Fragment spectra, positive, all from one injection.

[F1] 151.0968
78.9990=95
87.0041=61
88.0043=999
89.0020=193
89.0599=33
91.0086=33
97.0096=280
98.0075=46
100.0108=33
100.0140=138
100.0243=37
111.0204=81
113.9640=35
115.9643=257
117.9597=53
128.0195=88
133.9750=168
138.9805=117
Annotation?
Best ion formula, uncertain: C6H15O4+. May be an in-source fragment. Much of the strong signal is not assigned to this ion. It comes off at 6.3 min.

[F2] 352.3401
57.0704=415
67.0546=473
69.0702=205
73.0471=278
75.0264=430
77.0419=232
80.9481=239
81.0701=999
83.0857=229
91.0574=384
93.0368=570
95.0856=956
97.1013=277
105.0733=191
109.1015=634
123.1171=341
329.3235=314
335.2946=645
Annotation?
Small ions: 109.1015 C8H13+, 95.0856 C7H11+, 81.0701 C6H9+. No formula scored well. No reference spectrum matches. It comes off at 6.3 min.

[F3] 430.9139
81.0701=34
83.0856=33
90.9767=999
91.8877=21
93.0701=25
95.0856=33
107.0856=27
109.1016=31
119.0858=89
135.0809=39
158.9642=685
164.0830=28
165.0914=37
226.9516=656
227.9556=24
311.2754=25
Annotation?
Probably not a sample metabolite as such: salt cluster ion, C6H6O12Na7+. (p = 0.84). It comes off at 6.3 min.

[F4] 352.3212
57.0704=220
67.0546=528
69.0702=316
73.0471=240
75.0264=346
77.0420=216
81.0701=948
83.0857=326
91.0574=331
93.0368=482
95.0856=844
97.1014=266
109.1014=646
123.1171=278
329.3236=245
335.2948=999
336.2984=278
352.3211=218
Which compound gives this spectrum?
Losses from the precursor: NH3 to 335.2948. Fragment formulas: 335.2948 C22H39O2+, 109.1014 C8H13+, 95.0856 C7H11+, 83.0857 C6H11+, 81.0701 C6H9+, 67.0546 C5H7+. Ion C22H42NO2+, likely [M+NH4]+ of C22H38O2; structure open. Likely class: Fatty Acyls. (p = 0.88). It comes off at 6.4 min.

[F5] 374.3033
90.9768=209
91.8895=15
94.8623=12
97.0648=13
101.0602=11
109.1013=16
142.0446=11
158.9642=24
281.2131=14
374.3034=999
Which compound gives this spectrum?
The ion is C22H41NNaO2+. Another ion of the same compound would help confirm this. It comes off at 6.4 min.

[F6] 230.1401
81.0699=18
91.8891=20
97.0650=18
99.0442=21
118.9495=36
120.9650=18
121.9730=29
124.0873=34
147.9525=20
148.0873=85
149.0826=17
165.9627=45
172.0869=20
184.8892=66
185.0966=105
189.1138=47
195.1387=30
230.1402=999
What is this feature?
Best ion formula, uncertain: C12H16N5+. A better scan would help confirm this. It comes off at 6.4 min.

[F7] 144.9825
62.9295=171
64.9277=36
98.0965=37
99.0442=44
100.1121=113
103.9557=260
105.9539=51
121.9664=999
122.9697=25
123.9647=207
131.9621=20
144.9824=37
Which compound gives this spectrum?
Reads as inorganic or metal-containing ion. (p = 0.80). It comes off at 6.4 min.

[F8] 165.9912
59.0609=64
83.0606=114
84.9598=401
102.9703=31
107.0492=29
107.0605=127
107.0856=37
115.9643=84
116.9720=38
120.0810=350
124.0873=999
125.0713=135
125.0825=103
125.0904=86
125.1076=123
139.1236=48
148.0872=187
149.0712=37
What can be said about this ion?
No formula scored well. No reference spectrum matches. It comes off at 6.4 min.

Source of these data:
Organism: Homo sapiens
Mass spectrometer: Q Exactive
Study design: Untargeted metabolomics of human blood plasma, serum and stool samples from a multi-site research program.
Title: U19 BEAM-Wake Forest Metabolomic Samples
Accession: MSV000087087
